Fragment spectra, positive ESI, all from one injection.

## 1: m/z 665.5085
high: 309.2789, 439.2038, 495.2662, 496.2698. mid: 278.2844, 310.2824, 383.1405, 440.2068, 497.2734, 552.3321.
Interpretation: No formula scored well. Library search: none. Retention 18.6 min.

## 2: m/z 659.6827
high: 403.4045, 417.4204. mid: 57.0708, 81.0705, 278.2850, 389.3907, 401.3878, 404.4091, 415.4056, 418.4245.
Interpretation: Low-mass fragments fit 81.0705 C6H9+, 57.0708 C4H9+. No formula scored well. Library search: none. Retention 19.1 min.

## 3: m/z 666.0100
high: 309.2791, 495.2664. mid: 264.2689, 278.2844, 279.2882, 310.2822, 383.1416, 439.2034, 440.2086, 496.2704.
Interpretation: No formula scored well. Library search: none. Retention 19.0 min.

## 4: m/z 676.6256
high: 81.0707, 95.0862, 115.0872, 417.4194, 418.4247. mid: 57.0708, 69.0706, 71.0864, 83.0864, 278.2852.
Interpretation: Low-mass fragments fit 115.0872 C5H11N2O+, 95.0862 C7H11+, 83.0864 C6H11+, 81.0707 C6H9+, 71.0864 C5H11+, 69.0706 C5H9+, 57.0708 C4H9+. No formula scored well. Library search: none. Retention 19.7 min.

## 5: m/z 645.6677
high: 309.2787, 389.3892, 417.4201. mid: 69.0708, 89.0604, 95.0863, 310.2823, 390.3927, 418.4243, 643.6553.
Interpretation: Low-mass fragments fit 95.0863 C7H11+, 89.0604 C4H9O2+, 69.0708 C5H9+. No formula scored well. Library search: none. Retention 18.6 min.

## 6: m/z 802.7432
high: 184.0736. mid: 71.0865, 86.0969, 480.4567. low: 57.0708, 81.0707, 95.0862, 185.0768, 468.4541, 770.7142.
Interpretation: Low-mass fragments fit 86.0969 C5H12N+, 81.0707 C6H9+, 71.0865 C5H11+, 57.0708 C4H9+. No formula scored well. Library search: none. Retention 20.5 min.

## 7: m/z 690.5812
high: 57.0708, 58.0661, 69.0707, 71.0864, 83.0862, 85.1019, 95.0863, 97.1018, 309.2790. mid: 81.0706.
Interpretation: Tentative formulas, best first: C46H76NO3+ 0.64. Assuming C46H76NO3+: main product ions: 309.2790 C20H37O2+, 97.1018 C7H13+, 95.0863 C7H11+, 85.1019 C6H13+, 83.0862 C6H11+, 81.0706 C6H9+, 71.0864 C5H11+, 69.0707 C5H9+, 57.0708 C4H9+. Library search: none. Retention 18.5 min.

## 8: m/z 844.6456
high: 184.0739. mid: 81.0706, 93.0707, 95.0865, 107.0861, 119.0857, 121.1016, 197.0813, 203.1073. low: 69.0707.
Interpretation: Low-mass fragments fit 119.0857 C9H11+, 107.0861 C8H11+, 95.0865 C7H11+, 93.0707 C7H9+, 81.0706 C6H9+, 69.0707 C5H9+. No formula scored well. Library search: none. Retention 19.5 min.

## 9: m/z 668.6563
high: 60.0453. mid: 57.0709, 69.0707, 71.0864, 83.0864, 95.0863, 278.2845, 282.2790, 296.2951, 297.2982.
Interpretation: C42H86NO4+; most likely C42H85NO4 as [M+H]+. No structure assigned. Retention 20.1 min.
Assigned peaks: 57.0709: C4H9+; 60.0453: C2H6NO+; 69.0707: C5H9+; 71.0864: C5H11+; 83.0864: C6H11+; 95.0863: C7H11+; 278.2845: C19H36N+; 296.2951: C19H38NO+

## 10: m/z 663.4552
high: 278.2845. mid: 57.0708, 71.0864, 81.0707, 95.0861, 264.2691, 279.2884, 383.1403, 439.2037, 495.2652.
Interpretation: Low-mass fragments fit 95.0861 C7H11+, 81.0707 C6H9+, 71.0864 C5H11+, 57.0708 C4H9+. No formula scored well. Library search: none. Retention 19.7 min.

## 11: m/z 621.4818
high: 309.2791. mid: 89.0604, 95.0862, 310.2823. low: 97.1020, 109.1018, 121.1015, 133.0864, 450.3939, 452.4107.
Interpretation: Low-mass fragments fit 133.0864 C6H13O3+, 109.1018 C8H13+, 97.1020 C7H13+, 95.0862 C7H11+, 89.0604 C4H9O2+. No formula scored well. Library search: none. Retention 18.3 min.

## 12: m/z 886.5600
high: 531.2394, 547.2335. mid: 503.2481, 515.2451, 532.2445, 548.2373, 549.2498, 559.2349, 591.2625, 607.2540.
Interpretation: No formula scored well. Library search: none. Retention 19.7 min.

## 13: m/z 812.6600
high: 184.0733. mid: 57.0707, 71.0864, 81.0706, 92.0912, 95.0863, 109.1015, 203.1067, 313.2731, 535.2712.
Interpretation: Low-mass fragments fit 109.1015 C8H13+, 95.0863 C7H11+, 81.0706 C6H9+, 71.0864 C5H11+, 57.0707 C4H9+. No formula scored well. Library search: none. Retention 20.5 min.

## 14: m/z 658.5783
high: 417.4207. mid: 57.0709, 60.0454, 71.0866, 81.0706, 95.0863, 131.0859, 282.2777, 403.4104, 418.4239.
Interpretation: Low-mass fragments fit 131.0859 C10H11+, 95.0863 C7H11+, 81.0706 C6H9+, 60.0454 C2H6NO+. No formula scored well. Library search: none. Retention 19.6 min.

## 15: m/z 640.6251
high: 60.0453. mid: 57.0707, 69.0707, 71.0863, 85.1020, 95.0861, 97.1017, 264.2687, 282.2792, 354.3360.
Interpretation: Tentative formulas, best first: C40H82NO4+ 0.67. Assuming C40H82NO4+: fragment formulas: 282.2792 C18H36NO+, 264.2687 C18H34N+, 97.1017 C7H13+, 95.0861 C7H11+, 85.1020 C6H13+, 71.0863 C5H11+, 69.0707 C5H9+, 57.0707 C4H9+. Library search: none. Retention 19.2 min.

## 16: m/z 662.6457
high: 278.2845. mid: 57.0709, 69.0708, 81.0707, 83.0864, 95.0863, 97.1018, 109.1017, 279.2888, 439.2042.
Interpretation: Tentative formulas, best first: C43H84NO3+ 0.61. Assuming C43H84NO3+: assigned ions: 278.2845 C19H36N+, 109.1017 C8H13+, 97.1018 C7H13+, 95.0863 C7H11+, 83.0864 C6H11+, 81.0707 C6H9+, 69.0708 C5H9+, 57.0709 C4H9+. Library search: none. Retention 20.5 min.

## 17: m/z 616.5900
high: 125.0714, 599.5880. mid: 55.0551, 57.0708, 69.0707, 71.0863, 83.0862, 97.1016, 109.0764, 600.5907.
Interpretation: Low-mass fragments fit 125.0714 C6H9N2O+, 109.0764 C6H9N2+, 97.1016 C7H13+, 83.0862 C6H11+, 71.0863 C5H11+, 69.0707 C5H9+, 57.0708 C4H9+, 55.0551 C4H7+. No formula scored well. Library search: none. Retention 20.9 min.

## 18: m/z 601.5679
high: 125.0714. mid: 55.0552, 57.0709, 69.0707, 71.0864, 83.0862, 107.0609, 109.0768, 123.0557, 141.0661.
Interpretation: Low-mass fragments fit 141.0661 C6H9N2O2+, 125.0714 C6H9N2O+, 123.0557 C6H7N2O+, 109.0768 C6H9N2+, 107.0609 C6H7N2+, 83.0862 C6H11+, 71.0864 C5H11+, 69.0707 C5H9+. No formula scored well. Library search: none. Retention 20.8 min.

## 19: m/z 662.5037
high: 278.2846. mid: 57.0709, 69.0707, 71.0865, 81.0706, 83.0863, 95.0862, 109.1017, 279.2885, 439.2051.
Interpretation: Low-mass fragments fit 109.1017 C8H13+, 95.0862 C7H11+, 83.0863 C6H11+, 81.0706 C6H9+, 71.0865 C5H11+, 69.0707 C5H9+. Tentative formulas, best first: C45H64N3O+ 0.13. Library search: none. Retention 20.4 min.

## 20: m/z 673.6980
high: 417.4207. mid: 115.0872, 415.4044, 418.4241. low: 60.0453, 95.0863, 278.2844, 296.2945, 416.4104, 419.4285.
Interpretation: Low-mass fragments fit 115.0872 C5H11N2O+, 60.0453 C2H6NO+. No formula scored well. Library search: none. Retention 19.1 min.

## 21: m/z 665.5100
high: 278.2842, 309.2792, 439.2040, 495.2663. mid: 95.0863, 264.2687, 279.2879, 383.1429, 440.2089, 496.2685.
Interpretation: Low-mass fragments fit 95.0863 C7H11+. No formula scored well. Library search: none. Retention 19.5 min.

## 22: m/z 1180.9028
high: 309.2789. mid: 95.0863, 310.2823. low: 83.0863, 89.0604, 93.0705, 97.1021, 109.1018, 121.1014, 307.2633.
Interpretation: Best ion formula, uncertain: C64H126NO17+. Retention 18.3 min.
Possible structures for C64H122O17 [M+NH4]+ (probability): CCCCCCCCC=CCCCCCCCC(=O)OCCOCCOCCOCCOCCOCCOCCOCCOCCOCCOCCOCCOCCOCCOC(=O)CCCCCCCC=CCCCCCCCC (in silico) 17%; other 83%
Assigned peaks: 83.0863: C6H11+; 95.0863: C7H11+; 109.1018: C8H13+; 309.2789: C20H37O2+

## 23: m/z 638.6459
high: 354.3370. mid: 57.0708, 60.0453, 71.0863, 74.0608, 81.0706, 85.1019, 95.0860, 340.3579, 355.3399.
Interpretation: Tentatively the lipid Cer 41:0;O2 (C41H83NO3, [M+H]+). Retention 20.2 min.
Assigned peaks: 57.0708: C4H9+; 60.0453: C2H6NO+; 71.0863: C5H11+; 74.0608: C3H8NO+; 81.0706: C6H9+; 85.1019: C6H13+; 95.0860: C7H11+; 340.3579: C22H46NO+; 354.3370: C22H44NO2+

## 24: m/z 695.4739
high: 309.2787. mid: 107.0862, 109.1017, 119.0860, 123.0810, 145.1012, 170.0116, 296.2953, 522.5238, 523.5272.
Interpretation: Low-mass fragments fit 145.1012 C11H13+, 123.0810 C8H11O+, 119.0860 C9H11+, 109.1017 C8H13+, 107.0862 C8H11+. No formula scored well. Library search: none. Retention 19.8 min.

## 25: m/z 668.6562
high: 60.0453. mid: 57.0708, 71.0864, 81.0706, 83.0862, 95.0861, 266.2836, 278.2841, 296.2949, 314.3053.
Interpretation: C42H86NO4+; most likely C42H85NO4 as [M+H]+. No structure assigned. Retention 20.6 min.
Assigned peaks: 57.0708: C4H9+; 60.0453: C2H6NO+; 71.0864: C5H11+; 81.0706: C6H9+; 83.0862: C6H11+; 95.0861: C7H11+; 278.2841: C19H36N+; 296.2949: C19H38NO+; 314.3053: C19H40NO2+

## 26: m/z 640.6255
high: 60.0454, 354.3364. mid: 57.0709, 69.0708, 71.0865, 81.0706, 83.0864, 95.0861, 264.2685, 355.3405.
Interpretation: Low-mass fragments fit 95.0861 C7H11+, 83.0864 C6H11+, 81.0706 C6H9+, 71.0865 C5H11+, 69.0708 C5H9+. No formula scored well. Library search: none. Retention 19.9 min.

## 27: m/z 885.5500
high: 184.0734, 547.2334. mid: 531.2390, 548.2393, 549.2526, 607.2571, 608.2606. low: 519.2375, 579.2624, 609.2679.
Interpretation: No formula scored well. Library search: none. Retention 19.2 min.

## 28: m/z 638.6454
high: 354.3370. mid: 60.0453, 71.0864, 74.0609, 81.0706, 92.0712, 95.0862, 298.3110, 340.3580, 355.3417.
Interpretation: Tentatively the lipid Cer 41:0;O2 (C41H83NO3, [M+H]+). Retention 20.6 min.
Assigned peaks: 60.0453: C2H6NO+; 71.0864: C5H11+; 74.0609: C3H8NO+; 81.0706: C6H9+; 92.0712: C3H10NO2+; 95.0862: C7H11+; 298.3110: C19H40NO+; 340.3580: C22H46NO+; 354.3370: C22H44NO2+

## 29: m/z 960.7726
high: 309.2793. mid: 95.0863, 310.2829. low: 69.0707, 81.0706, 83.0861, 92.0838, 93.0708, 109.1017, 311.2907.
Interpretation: Low-mass fragments fit 95.0863 C7H11+, 83.0861 C6H11+, 69.0707 C5H9+. No formula scored well. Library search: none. Retention 19.7 min.

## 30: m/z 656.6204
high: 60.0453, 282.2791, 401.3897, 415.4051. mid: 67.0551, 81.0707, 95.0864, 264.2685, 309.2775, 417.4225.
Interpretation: Low-mass fragments fit 95.0864 C7H11+, 81.0707 C6H9+, 67.0551 C5H7+, 60.0453 C2H6NO+. Tentative formulas, best first: C40H82NO5+ 0.37. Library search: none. Retention 18.8 min.

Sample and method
Organism: Theonella swinhoei
Mass spectrometer: Q Exactive
Preparation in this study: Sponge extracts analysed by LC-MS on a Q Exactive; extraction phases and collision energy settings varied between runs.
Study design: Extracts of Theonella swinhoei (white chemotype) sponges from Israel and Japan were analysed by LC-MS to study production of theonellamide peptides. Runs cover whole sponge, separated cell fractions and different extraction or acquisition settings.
Extract: 1-phase extraction
Project: Theonella swinhoei (white chemotype)
Accession: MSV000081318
